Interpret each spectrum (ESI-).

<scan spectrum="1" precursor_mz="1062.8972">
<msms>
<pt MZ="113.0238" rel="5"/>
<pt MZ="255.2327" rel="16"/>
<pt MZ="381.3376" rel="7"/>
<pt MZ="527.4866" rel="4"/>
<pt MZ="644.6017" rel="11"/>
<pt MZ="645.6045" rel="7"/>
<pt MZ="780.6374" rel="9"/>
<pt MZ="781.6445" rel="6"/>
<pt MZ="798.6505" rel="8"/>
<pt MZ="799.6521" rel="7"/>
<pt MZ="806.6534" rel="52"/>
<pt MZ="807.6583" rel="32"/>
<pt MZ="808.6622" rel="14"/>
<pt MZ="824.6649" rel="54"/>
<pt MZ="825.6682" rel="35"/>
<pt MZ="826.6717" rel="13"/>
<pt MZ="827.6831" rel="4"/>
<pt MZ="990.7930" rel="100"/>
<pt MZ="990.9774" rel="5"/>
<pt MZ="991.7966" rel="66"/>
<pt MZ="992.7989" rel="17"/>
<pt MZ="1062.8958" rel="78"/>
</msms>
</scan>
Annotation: Likely formula C64H121NO10 ([M-H]-, ion C64H120NO10-). Estimated probability 0.83. Elutes at 877 s.
Peak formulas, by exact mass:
1062.8958 precursor
990.7930 C59H108NO10-
824.6649 C48H90NO9-
806.6534 C48H88NO8-
798.6505 C46H88NO9-
780.6374 C46H86NO8-
645.6045 C39H81O6-
644.6017 C42H78NO3-
381.3376 C24H45O3-
255.2327 C16H31O2-
113.0238 C5H5O3-
Chance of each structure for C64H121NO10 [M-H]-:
CCCCCCC=CCCCCCCCCCC(=O)OC1C(OCC(NC(=O)C(O)CCCCCCCCCCCCCCCCCCCC)C(O)C=CCCCCCCCCCCCCC)OC(CO)C(O)C1O (0.30)
CCCCCCCCC=CCCCCCCCCCCCCC(O)C(=O)NC(COC1OC(CO)C(O)C(O)C1OC(=O)CCCCCCCCCCCCCCC)C(O)C=CCCCCCCCCCCCCC (0.09)
CCCCCCCCC=CCCCCCCCC(=O)OCCCCCCCCCCCCCCCCCCCCCCCCCC(=O)NC(COC1OC(CO)C(O)C(O)C1O)C(O)C=CCCCCCCCCC (0.03)
not listed (0.58)

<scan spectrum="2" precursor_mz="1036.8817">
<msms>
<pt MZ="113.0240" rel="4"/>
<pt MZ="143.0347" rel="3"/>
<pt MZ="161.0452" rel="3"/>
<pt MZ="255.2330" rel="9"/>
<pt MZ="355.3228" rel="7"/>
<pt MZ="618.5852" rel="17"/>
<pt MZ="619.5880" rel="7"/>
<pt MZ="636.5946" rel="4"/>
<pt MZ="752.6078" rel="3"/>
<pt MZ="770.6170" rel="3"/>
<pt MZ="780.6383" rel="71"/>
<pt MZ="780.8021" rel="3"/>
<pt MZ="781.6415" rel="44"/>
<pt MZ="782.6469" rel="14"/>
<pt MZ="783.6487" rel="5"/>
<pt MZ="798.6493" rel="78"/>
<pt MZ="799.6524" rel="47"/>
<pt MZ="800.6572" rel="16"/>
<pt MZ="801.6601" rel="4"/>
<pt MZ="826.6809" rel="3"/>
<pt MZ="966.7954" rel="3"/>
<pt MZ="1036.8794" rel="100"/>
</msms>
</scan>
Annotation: Likely formula C62H119NO10 ([M-H]-, ion C62H118NO10-). Estimated probability 0.88. Elutes at 878 s.
Peak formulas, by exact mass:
1036.8794 precursor
798.6493 C46H88NO9-
780.8021 C54H102NO-
780.6383 C46H86NO8-
770.6170 C44H84NO9-
636.5946 C40H78NO4-
618.5852 C40H76NO3-
355.3228 C22H43O3-
255.2330 C16H31O2-
113.0240 C5H5O3-
Chance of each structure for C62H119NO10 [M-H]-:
CCCCCCCCCCCCCC=CC(O)C(COC1OC(CO)C(O)C(O)C1OC(=O)CCCCCCCCCCCCCCC)NC(=O)C(O)CCCCCCCCCCCCCCCCCCCC (0.21)
CCCCCCCCCCCC=CC(O)C(COC1OC(CO)C(O)C(O)C1OC(=O)CCCCCCCCCCCCCCC)NC(=O)C(O)CCCCCCCCCCCCCCCCCCCCCC (0.05)
not listed (0.74)

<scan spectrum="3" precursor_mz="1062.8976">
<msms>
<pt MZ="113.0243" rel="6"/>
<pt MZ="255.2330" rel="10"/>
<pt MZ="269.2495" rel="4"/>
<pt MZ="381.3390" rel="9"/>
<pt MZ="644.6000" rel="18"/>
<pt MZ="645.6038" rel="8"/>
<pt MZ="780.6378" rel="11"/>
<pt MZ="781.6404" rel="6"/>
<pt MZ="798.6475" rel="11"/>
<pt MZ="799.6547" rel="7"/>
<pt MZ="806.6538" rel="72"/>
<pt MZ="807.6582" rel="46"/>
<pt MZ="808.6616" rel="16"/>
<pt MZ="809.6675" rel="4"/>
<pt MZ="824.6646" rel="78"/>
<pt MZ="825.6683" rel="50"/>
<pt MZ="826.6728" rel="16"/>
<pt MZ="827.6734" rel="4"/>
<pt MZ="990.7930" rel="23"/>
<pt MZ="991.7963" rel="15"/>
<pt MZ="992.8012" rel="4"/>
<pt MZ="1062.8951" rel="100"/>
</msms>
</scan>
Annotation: Likely formula C64H121NO10 ([M-H]-, ion C64H120NO10-). Estimated probability 0.86. Elutes at 878 s.
Peak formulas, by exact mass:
1062.8951 precursor
990.7930 C59H108NO10-
824.6646 C48H90NO9-
806.6538 C48H88NO8-
798.6475 C46H88NO9-
780.6378 C46H86NO8-
644.6000 C42H78NO3-
381.3390 C24H45O3-
269.2495 C17H33O2-
255.2330 C16H31O2-
113.0243 C5H5O3-
Chance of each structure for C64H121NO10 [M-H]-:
CCCCCCC=CCCCCCCCCCC(=O)OC1C(OCC(NC(=O)C(O)CCCCCCCCCCCCCCCCCCCC)C(O)C=CCCCCCCCCCCCCC)OC(CO)C(O)C1O (0.30)
CCCCCCCCC=CCCCCCCCCCCCCC(O)C(=O)NC(COC1OC(CO)C(O)C(O)C1OC(=O)CCCCCCCCCCCCCCC)C(O)C=CCCCCCCCCCCCCC (0.09)
CCCCCCCCC=CCCCCCCCC(=O)OCCCCCCCCCCCCCCCCCCCCCCCCCC(=O)NC(COC1OC(CO)C(O)C(O)C1O)C(O)C=CCCCCCCCCC (0.03)
not listed (0.58)

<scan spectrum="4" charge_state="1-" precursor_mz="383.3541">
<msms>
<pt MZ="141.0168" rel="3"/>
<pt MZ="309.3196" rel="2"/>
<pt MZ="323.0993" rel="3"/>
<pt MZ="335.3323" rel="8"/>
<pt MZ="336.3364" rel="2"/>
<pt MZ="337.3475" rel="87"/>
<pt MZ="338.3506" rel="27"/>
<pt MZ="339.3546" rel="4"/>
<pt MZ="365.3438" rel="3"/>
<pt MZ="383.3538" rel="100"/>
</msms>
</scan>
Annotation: Composition C24H47O3-; not identified further. Class: Fatty Acyls. A better scan would help confirm this. Estimated probability 0.98. Elutes at 879 s.
Peak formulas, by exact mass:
383.3538 precursor
337.3475 C23H45O-
335.3323 C23H43O-

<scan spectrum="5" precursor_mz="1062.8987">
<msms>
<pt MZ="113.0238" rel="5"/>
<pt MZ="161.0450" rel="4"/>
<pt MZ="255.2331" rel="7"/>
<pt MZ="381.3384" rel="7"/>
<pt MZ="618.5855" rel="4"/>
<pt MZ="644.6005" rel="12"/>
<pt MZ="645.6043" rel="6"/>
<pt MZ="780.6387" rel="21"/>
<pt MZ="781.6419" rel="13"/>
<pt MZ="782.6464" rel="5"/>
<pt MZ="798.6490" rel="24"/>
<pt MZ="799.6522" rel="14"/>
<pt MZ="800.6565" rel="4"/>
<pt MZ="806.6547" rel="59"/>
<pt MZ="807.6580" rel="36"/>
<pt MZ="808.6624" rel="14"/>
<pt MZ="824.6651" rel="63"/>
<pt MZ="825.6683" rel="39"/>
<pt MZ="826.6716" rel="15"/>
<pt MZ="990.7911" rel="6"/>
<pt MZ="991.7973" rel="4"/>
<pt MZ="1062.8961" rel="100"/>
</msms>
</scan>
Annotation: Likely formula C64H121NO10 ([M-H]-, ion C64H120NO10-). Class: Sphingolipids. Estimated probability 0.87. Elutes at 880 s.
Peak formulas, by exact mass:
1062.8961 precursor
990.7911 C59H108NO10-
824.6651 C48H90NO9-
806.6547 C48H88NO8-
798.6490 C46H88NO9-
780.6387 C46H86NO8-
644.6005 C42H78NO3-
618.5855 C40H76NO3-
381.3384 C24H45O3-
255.2331 C16H31O2-
161.0450 C6H9O5-
113.0238 C5H5O3-
Chance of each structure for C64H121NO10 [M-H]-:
CCCCCCC=CCCCCCCCCCC(=O)OC1C(OCC(NC(=O)C(O)CCCCCCCCCCCCCCCCCCCC)C(O)C=CCCCCCCCCCCCCC)OC(CO)C(O)C1O (0.30)
CCCCCCCCC=CCCCCCCCCCCCCC(O)C(=O)NC(COC1OC(CO)C(O)C(O)C1OC(=O)CCCCCCCCCCCCCCC)C(O)C=CCCCCCCCCCCCCC (0.09)
CCCCCCCCC=CCCCCCCCC(=O)OCCCCCCCCCCCCCCCCCCCCCCCCCC(=O)NC(COC1OC(CO)C(O)C(O)C1O)C(O)C=CCCCCCCCCC (0.03)
not listed (0.58)

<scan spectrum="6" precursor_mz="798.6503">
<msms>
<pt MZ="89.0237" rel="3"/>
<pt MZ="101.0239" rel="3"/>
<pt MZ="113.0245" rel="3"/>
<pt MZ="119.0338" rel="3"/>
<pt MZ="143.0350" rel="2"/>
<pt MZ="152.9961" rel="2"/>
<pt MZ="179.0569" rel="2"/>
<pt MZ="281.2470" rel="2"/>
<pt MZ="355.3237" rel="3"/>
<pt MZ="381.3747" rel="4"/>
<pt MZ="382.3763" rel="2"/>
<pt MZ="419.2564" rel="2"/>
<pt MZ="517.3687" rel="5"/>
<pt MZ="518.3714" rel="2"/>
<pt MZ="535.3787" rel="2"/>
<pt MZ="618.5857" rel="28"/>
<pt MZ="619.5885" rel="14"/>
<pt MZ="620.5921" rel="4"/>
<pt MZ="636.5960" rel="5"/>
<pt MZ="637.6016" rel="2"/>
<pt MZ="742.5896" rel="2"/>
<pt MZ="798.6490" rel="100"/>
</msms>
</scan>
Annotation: Likely the lipid HexCer 40:1;O3 (C46H89NO9, [M-H]-). Estimated probability 0.83. Elutes at 880 s.
Peak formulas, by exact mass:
798.6490 precursor
742.5896 C42H80NO9-
636.5960 C40H78NO4-
618.5857 C40H76NO3-
419.2564 C28H35O3-
381.3747 C25H49O2-
355.3237 C22H43O3-
281.2470 C18H33O2-
179.0569 C6H11O6-
143.0350 C6H7O4-
119.0338 C4H7O4-
113.0245 C5H5O3-
101.0239 C4H5O3-
89.0237 C3H5O3-

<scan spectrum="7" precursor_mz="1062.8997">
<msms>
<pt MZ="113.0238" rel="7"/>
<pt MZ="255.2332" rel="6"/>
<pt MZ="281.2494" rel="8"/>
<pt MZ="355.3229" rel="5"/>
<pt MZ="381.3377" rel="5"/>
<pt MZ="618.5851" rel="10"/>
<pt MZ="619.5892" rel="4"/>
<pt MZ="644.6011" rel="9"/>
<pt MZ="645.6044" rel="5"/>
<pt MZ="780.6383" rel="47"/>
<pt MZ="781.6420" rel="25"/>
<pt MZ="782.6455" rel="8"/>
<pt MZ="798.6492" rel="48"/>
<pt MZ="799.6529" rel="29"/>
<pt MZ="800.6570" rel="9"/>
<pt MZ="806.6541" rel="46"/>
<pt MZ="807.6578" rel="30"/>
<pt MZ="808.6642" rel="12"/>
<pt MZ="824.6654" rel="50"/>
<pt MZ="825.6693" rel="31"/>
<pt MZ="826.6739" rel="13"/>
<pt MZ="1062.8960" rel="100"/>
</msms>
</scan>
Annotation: Likely formula C64H121NO10 ([M-H]-, ion C64H120NO10-). Class: Sphingolipids. Estimated probability 0.88. Elutes at 882 s.
Peak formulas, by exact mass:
1062.8960 precursor
824.6654 C48H90NO9-
808.6642 C48H90NO8-
806.6541 C48H88NO8-
798.6492 C46H88NO9-
780.6383 C46H86NO8-
645.6044 C39H81O6-
644.6011 C42H78NO3-
618.5851 C40H76NO3-
381.3377 C24H45O3-
355.3229 C22H43O3-
281.2494 C18H33O2-
255.2332 C16H31O2-
113.0238 C5H5O3-
Chance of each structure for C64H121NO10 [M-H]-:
CCCCCCC=CCCCCCCCCCC(=O)OC1C(OCC(NC(=O)C(O)CCCCCCCCCCCCCCCCCCCC)C(O)C=CCCCCCCCCCCCCC)OC(CO)C(O)C1O (0.30)
CCCCCCCCC=CCCCCCCCCCCCCC(O)C(=O)NC(COC1OC(CO)C(O)C(O)C1OC(=O)CCCCCCCCCCCCCCC)C(O)C=CCCCCCCCCCCCCC (0.09)
CCCCCCCCC=CCCCCCCCC(=O)OCCCCCCCCCCCCCCCCCCCCCCCCCC(=O)NC(COC1OC(CO)C(O)C(O)C1O)C(O)C=CCCCCCCCCC (0.03)
not listed (0.58)

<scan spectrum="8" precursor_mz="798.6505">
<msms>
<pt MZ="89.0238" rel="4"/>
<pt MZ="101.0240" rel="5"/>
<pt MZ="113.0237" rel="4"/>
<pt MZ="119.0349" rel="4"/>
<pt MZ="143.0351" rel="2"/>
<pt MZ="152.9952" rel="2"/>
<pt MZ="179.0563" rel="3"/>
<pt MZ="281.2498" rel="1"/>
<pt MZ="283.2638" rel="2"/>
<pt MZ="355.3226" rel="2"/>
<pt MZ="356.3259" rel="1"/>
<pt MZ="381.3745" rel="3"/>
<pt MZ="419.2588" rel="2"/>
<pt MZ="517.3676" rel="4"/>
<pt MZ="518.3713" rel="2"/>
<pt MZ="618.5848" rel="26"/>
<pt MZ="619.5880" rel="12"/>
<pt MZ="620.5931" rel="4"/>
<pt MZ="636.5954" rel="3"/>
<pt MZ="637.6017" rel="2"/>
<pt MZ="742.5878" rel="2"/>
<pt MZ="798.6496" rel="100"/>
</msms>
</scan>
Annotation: Likely the lipid HexCer 40:1;O3 (C46H89NO9, [M-H]-). Estimated probability 0.83. Elutes at 882 s.
Peak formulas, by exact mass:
798.6496 precursor
742.5878 C42H80NO9-
636.5954 C40H78NO4-
618.5848 C40H76NO3-
419.2588 C28H35O3-
381.3745 C25H49O2-
355.3226 C22H43O3-
283.2638 C18H35O2-
281.2498 C18H33O2-
179.0563 C6H11O6-
143.0351 C6H7O4-
119.0349 C4H7O4-
113.0237 C5H5O3-
101.0240 C4H5O3-
89.0238 C3H5O3-

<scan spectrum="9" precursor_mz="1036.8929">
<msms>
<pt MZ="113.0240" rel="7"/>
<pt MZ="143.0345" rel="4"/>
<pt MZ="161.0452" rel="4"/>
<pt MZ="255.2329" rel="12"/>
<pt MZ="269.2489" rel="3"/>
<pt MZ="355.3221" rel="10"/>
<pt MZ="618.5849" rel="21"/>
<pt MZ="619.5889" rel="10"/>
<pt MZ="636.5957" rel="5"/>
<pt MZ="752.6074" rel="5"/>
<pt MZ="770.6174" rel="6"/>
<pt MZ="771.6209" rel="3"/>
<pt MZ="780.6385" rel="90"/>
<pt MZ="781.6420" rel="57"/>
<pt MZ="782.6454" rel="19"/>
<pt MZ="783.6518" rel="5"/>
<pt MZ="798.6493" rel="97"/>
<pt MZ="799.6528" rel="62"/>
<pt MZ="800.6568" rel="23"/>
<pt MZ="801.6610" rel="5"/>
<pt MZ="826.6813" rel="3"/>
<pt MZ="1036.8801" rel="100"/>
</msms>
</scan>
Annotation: Likely formula C62H119NO10 ([M-H]-, ion C62H118NO10-). Estimated probability 0.88. Elutes at 883 s.
Peak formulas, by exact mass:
1036.8801 precursor
798.6493 C46H88NO9-
780.6385 C46H86NO8-
770.6174 C44H84NO9-
752.6074 C44H82NO8-
636.5957 C40H78NO4-
618.5849 C40H76NO3-
355.3221 C22H43O3-
255.2329 C16H31O2-
161.0452 C6H9O5-
143.0345 C6H7O4-
113.0240 C5H5O3-
Chance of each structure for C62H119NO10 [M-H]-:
CCCCCCCCCCCCCC=CC(O)C(COC1OC(CO)C(O)C(O)C1OC(=O)CCCCCCCCCCCCCCC)NC(=O)C(O)CCCCCCCCCCCCCCCCCCCC (0.21)
CCCCCCCCCCCC=CC(O)C(COC1OC(CO)C(O)C(O)C1OC(=O)CCCCCCCCCCCCCCC)NC(=O)C(O)CCCCCCCCCCCCCCCCCCCCCC (0.05)
not listed (0.74)

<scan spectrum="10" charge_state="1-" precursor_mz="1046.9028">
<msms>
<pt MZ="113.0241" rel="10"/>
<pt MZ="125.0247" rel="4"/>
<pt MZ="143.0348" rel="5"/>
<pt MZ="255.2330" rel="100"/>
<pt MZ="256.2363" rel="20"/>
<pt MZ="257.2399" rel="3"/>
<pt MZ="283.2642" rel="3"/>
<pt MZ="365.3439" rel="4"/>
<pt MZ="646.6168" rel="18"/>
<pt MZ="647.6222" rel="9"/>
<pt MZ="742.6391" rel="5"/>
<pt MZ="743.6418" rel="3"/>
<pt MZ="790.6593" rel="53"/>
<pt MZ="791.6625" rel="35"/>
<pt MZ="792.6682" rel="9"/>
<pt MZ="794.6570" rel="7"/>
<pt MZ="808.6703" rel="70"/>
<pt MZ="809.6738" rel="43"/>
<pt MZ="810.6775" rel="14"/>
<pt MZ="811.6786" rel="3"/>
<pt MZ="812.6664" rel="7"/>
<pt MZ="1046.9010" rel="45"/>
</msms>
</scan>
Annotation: Likely formula C64H123NO10 ([M-H-H2O]-, ion C64H120NO9-). Estimated probability 0.85. Elutes at 883 s.
Peak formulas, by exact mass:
1046.9010 precursor
812.6664 C47H90NO9-
808.6703 C48H90NO8-
794.6570 C47H88NO8-
790.6593 C48H88NO7-
742.6391 C47H84NO5-
646.6168 C42H80NO3-
255.2330 C16H31O2-
143.0348 C6H7O4-
113.0241 C5H5O3-
Chance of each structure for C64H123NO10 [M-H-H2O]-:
CCCCCCCCCCCCCC=CC(O)C(COC1OC(CO)C(O)C(O)C1OC(=O)CCCCCCCCCCCCCCC)NC(=O)C(O)CCCCCCCCCCCCCCCCCCCCCC (0.44)
CCCCCCCCCCCCC=CC(O)C(COC1OC(CO)C(O)C(O)C1OC(=O)CCCCCCCCCCCCCCCC)NC(=O)C(O)CCCCCCCCCCCCCCCCCCCCCC (0.10)
CCCCCCCCCCCC=CC(O)C(COC1OC(CO)C(O)C(O)C1OC(=O)CCCCCCCCCCCCCCC)NC(=O)C(O)CCCCCCCCCCCCCCCCCCCCCCCC (0.03)
not listed (0.43)

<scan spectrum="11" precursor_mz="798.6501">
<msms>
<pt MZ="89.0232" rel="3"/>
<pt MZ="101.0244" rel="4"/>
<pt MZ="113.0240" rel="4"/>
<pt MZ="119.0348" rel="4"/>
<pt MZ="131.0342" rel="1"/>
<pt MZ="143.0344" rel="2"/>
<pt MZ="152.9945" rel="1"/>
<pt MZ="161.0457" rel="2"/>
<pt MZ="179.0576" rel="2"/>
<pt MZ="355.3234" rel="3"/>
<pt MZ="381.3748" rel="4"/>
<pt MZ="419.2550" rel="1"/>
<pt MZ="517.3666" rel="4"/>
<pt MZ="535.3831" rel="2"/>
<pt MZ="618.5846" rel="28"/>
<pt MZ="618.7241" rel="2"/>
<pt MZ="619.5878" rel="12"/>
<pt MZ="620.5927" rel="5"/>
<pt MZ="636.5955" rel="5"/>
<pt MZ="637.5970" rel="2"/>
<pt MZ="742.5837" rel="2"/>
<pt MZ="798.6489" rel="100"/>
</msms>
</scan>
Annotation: Likely the lipid HexCer 40:1;O3 (C46H89NO9, [M-H]-). Estimated probability 0.83. Elutes at 884 s.
Peak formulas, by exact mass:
798.6489 precursor
742.5837 C42H80NO9-
636.5955 C40H78NO4-
618.5846 C40H76NO3-
535.3831 C28H55O9-
381.3748 C25H49O2-
355.3234 C22H43O3-
179.0576 C6H11O6-
161.0457 C6H9O5-
143.0344 C6H7O4-
131.0342 C5H7O4-
119.0348 C4H7O4-
113.0240 C5H5O3-
101.0244 C4H5O3-
89.0232 C3H5O3-

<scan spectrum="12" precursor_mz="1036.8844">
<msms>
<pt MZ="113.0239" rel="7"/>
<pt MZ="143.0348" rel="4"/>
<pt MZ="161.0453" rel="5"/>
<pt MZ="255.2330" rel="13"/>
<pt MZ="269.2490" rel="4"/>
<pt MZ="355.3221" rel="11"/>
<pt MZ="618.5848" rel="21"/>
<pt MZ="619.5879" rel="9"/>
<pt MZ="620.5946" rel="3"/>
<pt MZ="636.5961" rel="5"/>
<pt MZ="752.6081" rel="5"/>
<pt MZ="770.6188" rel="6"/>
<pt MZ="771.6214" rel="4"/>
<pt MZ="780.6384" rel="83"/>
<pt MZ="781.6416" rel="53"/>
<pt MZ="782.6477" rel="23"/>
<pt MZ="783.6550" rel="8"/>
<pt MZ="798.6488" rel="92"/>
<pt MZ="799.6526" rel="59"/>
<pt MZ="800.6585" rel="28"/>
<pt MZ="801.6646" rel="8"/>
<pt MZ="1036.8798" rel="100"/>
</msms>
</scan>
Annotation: Likely formula C62H119NO10 ([M-H]-, ion C62H118NO10-). Estimated probability 0.88. Elutes at 885 s.
Peak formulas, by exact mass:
1036.8798 precursor
798.6488 C46H88NO9-
780.6384 C46H86NO8-
770.6188 C44H84NO9-
752.6081 C44H82NO8-
636.5961 C40H78NO4-
618.5848 C40H76NO3-
355.3221 C22H43O3-
269.2490 C17H33O2-
255.2330 C16H31O2-
161.0453 C6H9O5-
143.0348 C6H7O4-
113.0239 C5H5O3-
Chance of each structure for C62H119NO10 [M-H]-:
CCCCCCCCCCCCCC=CC(O)C(COC1OC(CO)C(O)C(O)C1OC(=O)CCCCCCCCCCCCCCC)NC(=O)C(O)CCCCCCCCCCCCCCCCCCCC (0.21)
CCCCCCCCCCCC=CC(O)C(COC1OC(CO)C(O)C(O)C1OC(=O)CCCCCCCCCCCCCCC)NC(=O)C(O)CCCCCCCCCCCCCCCCCCCCCC (0.05)
not listed (0.74)

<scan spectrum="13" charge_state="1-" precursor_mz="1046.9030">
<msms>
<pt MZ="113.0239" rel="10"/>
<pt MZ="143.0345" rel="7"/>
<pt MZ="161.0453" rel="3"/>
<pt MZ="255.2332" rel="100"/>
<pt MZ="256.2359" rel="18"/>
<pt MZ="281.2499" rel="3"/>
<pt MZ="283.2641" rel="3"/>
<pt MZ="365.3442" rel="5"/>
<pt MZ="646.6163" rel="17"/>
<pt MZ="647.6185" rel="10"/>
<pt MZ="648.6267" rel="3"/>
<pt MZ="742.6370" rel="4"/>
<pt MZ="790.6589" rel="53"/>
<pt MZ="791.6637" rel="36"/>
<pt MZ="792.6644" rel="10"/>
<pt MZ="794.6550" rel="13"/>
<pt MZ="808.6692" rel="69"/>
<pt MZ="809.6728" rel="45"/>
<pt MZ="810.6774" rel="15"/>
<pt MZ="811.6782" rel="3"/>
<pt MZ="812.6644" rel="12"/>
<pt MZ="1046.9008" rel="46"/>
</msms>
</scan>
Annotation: Likely formula C64H123NO10 ([M-H-H2O]-, ion C64H120NO9-). Estimated probability 0.86. Elutes at 885 s.
Peak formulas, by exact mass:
1046.9008 precursor
812.6644 C47H90NO9-
808.6692 C48H90NO8-
794.6550 C47H88NO8-
790.6589 C48H88NO7-
742.6370 C47H84NO5-
646.6163 C42H80NO3-
365.3442 C24H45O2-
255.2332 C16H31O2-
143.0345 C6H7O4-
113.0239 C5H5O3-
Chance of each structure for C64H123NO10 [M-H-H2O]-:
CCCCCCCCCCCCCC=CC(O)C(COC1OC(CO)C(O)C(O)C1OC(=O)CCCCCCCCCCCCCCC)NC(=O)C(O)CCCCCCCCCCCCCCCCCCCCCC (0.44)
CCCCCCCCCCCCC=CC(O)C(COC1OC(CO)C(O)C(O)C1OC(=O)CCCCCCCCCCCCCCCC)NC(=O)C(O)CCCCCCCCCCCCCCCCCCCCCC (0.10)
CCCCCCCCCCCC=CC(O)C(COC1OC(CO)C(O)C(O)C1OC(=O)CCCCCCCCCCCCCCC)NC(=O)C(O)CCCCCCCCCCCCCCCCCCCCCCCC (0.03)
not listed (0.43)

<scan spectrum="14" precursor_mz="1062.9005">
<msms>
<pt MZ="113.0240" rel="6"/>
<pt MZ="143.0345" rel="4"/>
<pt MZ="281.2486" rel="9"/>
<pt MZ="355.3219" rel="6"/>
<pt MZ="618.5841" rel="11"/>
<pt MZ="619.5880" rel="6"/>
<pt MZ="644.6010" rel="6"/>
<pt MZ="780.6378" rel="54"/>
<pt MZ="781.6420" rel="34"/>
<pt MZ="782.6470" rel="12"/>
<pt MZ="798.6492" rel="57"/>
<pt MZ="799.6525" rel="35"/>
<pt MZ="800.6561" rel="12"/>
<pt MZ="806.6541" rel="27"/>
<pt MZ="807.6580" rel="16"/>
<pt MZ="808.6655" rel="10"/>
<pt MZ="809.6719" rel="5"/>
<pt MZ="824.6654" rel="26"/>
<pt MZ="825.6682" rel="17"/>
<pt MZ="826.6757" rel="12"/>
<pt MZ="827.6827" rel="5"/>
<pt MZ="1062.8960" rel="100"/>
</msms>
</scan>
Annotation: Likely formula C64H121NO10 ([M-H]-, ion C64H120NO10-). Class: Sphingolipids. Estimated probability 0.88. Elutes at 885 s.
Peak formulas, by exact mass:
1062.8960 precursor
826.6757 C48H92NO9-
824.6654 C48H90NO9-
808.6655 C48H90NO8-
806.6541 C48H88NO8-
798.6492 C46H88NO9-
780.6378 C46H86NO8-
644.6010 C42H78NO3-
618.5841 C40H76NO3-
355.3219 C22H43O3-
281.2486 C18H33O2-
143.0345 C6H7O4-
113.0240 C5H5O3-
Chance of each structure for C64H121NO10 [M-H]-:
CCCCCCC=CCCCCCCCCCC(=O)OC1C(OCC(NC(=O)C(O)CCCCCCCCCCCCCCCCCCCC)C(O)C=CCCCCCCCCCCCCC)OC(CO)C(O)C1O (0.30)
CCCCCCCCC=CCCCCCCCCCCCCC(O)C(=O)NC(COC1OC(CO)C(O)C(O)C1OC(=O)CCCCCCCCCCCCCCC)C(O)C=CCCCCCCCCCCCCC (0.09)
CCCCCCCCC=CCCCCCCCC(=O)OCCCCCCCCCCCCCCCCCCCCCCCCCC(=O)NC(COC1OC(CO)C(O)C(O)C1O)C(O)C=CCCCCCCCCC (0.03)
not listed (0.58)

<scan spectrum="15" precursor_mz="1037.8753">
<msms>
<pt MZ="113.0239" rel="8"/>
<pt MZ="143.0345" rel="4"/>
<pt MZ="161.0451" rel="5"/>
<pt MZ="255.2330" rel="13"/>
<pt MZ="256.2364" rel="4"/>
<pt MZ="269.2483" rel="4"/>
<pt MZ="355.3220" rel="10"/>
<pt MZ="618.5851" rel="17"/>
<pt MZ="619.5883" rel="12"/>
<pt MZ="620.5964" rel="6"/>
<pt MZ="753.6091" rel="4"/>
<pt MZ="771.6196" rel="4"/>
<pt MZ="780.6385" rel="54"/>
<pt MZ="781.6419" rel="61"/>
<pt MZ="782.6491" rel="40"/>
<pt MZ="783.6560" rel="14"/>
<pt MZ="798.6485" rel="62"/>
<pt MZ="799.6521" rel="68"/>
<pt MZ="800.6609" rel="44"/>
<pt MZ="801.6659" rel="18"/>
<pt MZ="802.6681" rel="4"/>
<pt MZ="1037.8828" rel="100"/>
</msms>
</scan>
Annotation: Tentative composition C62H118NO10-. What was isolated is the M+1 isotope of that ion. Estimated probability 0.71. The spectrum may be mixed. Elutes at 885 s.

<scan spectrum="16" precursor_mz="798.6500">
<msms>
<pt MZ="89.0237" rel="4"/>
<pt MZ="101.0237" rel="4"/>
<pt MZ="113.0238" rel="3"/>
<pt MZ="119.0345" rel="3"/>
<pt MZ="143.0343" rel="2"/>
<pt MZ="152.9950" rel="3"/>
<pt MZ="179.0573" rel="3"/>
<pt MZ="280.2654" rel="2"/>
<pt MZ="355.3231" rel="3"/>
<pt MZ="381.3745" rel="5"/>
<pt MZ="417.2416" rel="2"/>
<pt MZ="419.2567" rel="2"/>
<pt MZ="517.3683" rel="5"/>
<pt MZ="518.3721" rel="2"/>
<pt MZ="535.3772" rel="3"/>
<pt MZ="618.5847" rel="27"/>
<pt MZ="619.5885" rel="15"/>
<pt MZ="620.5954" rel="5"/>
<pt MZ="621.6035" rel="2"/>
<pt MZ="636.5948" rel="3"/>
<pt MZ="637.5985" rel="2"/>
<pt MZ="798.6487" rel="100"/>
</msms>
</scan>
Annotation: Likely the lipid HexCer 40:1;O3 (C46H89NO9, [M-H]-). Estimated probability 0.83. Elutes at 885 s.
Peak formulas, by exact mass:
798.6487 precursor
637.5985 C44H77O2-
636.5948 C40H78NO4-
621.6035 C44H77O-
620.5954 C40H78NO3-
619.5885 C44H75O-
618.5847 C40H76NO3-
419.2567 C28H35O3-
381.3745 C25H49O2-
355.3231 C22H43O3-
280.2654 C18H34NO-
179.0573 C6H11O6-
143.0343 C6H7O4-
119.0345 C4H7O4-
113.0238 C5H5O3-
101.0237 C4H5O3-
89.0237 C3H5O3-

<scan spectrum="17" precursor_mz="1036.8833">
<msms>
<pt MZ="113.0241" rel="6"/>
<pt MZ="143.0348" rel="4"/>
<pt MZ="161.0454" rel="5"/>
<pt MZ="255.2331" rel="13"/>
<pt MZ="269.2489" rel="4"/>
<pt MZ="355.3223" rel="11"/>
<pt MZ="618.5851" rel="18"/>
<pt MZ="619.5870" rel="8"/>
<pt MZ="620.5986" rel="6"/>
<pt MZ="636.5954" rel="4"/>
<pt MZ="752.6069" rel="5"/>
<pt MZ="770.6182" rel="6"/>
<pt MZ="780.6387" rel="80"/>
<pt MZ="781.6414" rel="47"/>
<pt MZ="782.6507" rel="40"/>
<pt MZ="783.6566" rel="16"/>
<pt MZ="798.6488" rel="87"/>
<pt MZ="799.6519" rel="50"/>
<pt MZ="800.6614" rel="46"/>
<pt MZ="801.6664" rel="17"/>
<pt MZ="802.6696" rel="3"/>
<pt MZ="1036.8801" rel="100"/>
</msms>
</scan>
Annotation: Likely formula C62H119NO10 ([M-H]-, ion C62H118NO10-). Estimated probability 0.88. Elutes at 886 s.
Peak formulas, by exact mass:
1036.8801 precursor
800.6614 C46H90NO9-
798.6488 C46H88NO9-
782.6507 C46H88NO8-
780.6387 C46H86NO8-
770.6182 C44H84NO9-
752.6069 C44H82NO8-
636.5954 C40H78NO4-
620.5986 C40H78NO3-
618.5851 C40H76NO3-
355.3223 C22H43O3-
269.2489 C17H33O2-
255.2331 C16H31O2-
161.0454 C6H9O5-
143.0348 C6H7O4-
113.0241 C5H5O3-
Chance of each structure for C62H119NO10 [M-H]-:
CCCCCCCCCCCCCC=CC(O)C(COC1OC(CO)C(O)C(O)C1OC(=O)CCCCCCCCCCCCCCC)NC(=O)C(O)CCCCCCCCCCCCCCCCCCCC (0.21)
CCCCCCCCCCCC=CC(O)C(COC1OC(CO)C(O)C(O)C1OC(=O)CCCCCCCCCCCCCCC)NC(=O)C(O)CCCCCCCCCCCCCCCCCCCCCC (0.05)
not listed (0.74)

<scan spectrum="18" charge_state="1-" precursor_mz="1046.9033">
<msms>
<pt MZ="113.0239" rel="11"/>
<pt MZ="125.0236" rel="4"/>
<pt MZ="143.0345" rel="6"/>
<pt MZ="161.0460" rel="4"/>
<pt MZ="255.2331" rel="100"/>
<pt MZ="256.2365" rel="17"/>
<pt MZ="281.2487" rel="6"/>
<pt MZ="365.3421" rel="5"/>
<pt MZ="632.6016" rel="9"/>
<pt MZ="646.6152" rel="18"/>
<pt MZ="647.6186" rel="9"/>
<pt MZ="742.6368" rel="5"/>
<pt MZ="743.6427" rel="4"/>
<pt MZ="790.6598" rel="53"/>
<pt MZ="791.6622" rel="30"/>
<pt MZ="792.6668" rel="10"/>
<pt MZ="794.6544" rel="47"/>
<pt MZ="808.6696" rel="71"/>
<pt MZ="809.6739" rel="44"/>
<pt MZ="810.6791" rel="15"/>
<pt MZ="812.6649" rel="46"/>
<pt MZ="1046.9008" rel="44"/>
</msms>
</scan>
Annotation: Likely formula C64H123NO10 ([M-H-H2O]-, ion C64H120NO9-). Estimated probability 0.87. Elutes at 887 s.
Peak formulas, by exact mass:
1046.9008 precursor
812.6649 C47H90NO9-
808.6696 C48H90NO8-
794.6544 C47H88NO8-
790.6598 C48H88NO7-
743.6427 C44H87O8-
742.6368 C47H84NO5-
646.6152 C42H80NO3-
632.6016 C41H78NO3-
365.3421 C24H45O2-
281.2487 C18H33O2-
255.2331 C16H31O2-
161.0460 C6H9O5-
143.0345 C6H7O4-
125.0236 C6H5O3-
113.0239 C5H5O3-
Chance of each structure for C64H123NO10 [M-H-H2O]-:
CCCCCCCCCCCCCC=CC(O)C(COC1OC(CO)C(O)C(O)C1OC(=O)CCCCCCCCCCCCCCC)NC(=O)C(O)CCCCCCCCCCCCCCCCCCCCCC (0.44)
CCCCCCCCCCCCC=CC(O)C(COC1OC(CO)C(O)C(O)C1OC(=O)CCCCCCCCCCCCCCCC)NC(=O)C(O)CCCCCCCCCCCCCCCCCCCCCC (0.10)
CCCCCCCCCCCC=CC(O)C(COC1OC(CO)C(O)C(O)C1OC(=O)CCCCCCCCCCCCCCC)NC(=O)C(O)CCCCCCCCCCCCCCCCCCCCCCCC (0.03)
not listed (0.43)

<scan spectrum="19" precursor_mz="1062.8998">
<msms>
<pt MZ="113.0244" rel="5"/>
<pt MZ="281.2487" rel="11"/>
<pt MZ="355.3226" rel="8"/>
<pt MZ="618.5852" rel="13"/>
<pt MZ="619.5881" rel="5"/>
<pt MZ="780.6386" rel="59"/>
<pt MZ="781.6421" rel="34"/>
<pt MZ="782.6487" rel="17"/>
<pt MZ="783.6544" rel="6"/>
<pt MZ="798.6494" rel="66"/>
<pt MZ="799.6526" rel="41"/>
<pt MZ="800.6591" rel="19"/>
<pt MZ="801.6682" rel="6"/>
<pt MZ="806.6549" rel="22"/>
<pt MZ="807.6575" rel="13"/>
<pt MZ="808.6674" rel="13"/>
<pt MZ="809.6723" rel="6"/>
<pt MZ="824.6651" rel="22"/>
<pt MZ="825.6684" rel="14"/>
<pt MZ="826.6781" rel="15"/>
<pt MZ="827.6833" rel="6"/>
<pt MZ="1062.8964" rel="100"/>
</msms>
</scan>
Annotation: Likely formula C64H121NO10 ([M-H]-, ion C64H120NO10-). Class: Sphingolipids. Estimated probability 0.88. Elutes at 887 s.
Peak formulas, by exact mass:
1062.8964 precursor
826.6781 C48H92NO9-
824.6651 C48H90NO9-
808.6674 C48H90NO8-
806.6549 C48H88NO8-
800.6591 C46H90NO9-
798.6494 C46H88NO9-
782.6487 C46H88NO8-
780.6386 C46H86NO8-
618.5852 C40H76NO3-
355.3226 C22H43O3-
281.2487 C18H33O2-
113.0244 C5H5O3-
Chance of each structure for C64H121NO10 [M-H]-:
CCCCCCC=CCCCCCCCCCC(=O)OC1C(OCC(NC(=O)C(O)CCCCCCCCCCCCCCCCCCCC)C(O)C=CCCCCCCCCCCCCC)OC(CO)C(O)C1O (0.30)
CCCCCCCCC=CCCCCCCCCCCCCC(O)C(=O)NC(COC1OC(CO)C(O)C(O)C1OC(=O)CCCCCCCCCCCCCCC)C(O)C=CCCCCCCCCCCCCC (0.09)
CCCCCCCCC=CCCCCCCCC(=O)OCCCCCCCCCCCCCCCCCCCCCCCCCC(=O)NC(COC1OC(CO)C(O)C(O)C1O)C(O)C=CCCCCCCCCC (0.03)
not listed (0.58)

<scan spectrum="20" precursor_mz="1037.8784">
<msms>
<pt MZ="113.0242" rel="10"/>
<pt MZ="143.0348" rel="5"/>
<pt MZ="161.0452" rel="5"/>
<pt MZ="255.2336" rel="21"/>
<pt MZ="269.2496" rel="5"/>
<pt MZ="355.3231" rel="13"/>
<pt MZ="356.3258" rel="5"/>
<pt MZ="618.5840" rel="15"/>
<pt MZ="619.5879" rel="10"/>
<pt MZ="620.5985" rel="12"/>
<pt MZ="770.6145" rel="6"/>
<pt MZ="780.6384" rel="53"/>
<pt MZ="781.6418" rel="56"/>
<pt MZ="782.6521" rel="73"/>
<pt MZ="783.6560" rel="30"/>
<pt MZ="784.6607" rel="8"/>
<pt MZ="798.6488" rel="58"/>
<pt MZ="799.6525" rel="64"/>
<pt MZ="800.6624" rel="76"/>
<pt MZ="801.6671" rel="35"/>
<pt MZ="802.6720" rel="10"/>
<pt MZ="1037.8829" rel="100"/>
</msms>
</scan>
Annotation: [M-H]- of C62H119NO10; a weak lead is CCCCCCCCCCCCCC=CC(O)C(COC1OC(CO)C(O)C(O)C1OC(=O)CCCCCCCCCCCCC)NC(=O)C(O)CCCCCCCCCCCCCCCCCCCCCC or something close to it. What was isolated is the M+1 isotope of that ion. Estimated probability 0.50. The spectrum may be mixed. Elutes at 887 s.

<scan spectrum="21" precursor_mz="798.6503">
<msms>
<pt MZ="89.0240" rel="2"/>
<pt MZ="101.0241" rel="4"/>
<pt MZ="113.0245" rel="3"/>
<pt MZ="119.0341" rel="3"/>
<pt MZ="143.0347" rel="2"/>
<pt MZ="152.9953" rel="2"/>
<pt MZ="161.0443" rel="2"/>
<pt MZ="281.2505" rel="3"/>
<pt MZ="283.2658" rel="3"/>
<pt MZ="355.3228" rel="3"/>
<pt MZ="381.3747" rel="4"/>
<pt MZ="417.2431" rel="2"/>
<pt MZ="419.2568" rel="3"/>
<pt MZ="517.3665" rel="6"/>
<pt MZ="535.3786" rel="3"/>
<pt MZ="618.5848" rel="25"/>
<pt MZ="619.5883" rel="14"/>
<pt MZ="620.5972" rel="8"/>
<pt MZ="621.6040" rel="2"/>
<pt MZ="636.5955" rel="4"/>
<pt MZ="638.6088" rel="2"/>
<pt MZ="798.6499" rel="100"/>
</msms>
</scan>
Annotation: Likely the lipid HexCer 40:1;O3 (C46H89NO9, [M-H]-). Estimated probability 0.83. Elutes at 887 s.
Peak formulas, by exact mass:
798.6499 precursor
638.6088 C40H80NO4-
636.5955 C40H78NO4-
621.6040 C44H77O-
620.5972 C40H78NO3-
619.5883 C44H75O-
618.5848 C40H76NO3-
419.2568 C28H35O3-
381.3747 C25H49O2-
355.3228 C22H43O3-
283.2658 C18H35O2-
281.2505 C18H33O2-
161.0443 C6H9O5-
143.0347 C6H7O4-
119.0341 C4H7O4-
113.0245 C5H5O3-
101.0241 C4H5O3-
89.0240 C3H5O3-

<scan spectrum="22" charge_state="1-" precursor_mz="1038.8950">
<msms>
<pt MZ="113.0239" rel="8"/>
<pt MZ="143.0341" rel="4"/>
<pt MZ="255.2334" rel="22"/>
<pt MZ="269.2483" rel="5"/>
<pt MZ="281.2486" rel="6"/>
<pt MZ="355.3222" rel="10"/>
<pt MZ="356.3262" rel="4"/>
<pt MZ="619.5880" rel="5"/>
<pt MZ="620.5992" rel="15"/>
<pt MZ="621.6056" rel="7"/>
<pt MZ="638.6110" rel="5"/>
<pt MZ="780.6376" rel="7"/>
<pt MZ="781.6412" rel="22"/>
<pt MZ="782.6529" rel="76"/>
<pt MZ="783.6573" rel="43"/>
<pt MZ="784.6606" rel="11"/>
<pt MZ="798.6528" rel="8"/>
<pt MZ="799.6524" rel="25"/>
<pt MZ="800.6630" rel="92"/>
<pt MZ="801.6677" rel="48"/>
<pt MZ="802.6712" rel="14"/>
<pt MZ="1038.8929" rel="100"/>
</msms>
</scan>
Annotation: Tentative composition C62H118NO10-. What was isolated is the M+2 isotope of that ion. Estimated probability 0.63. Elutes at 888 s.
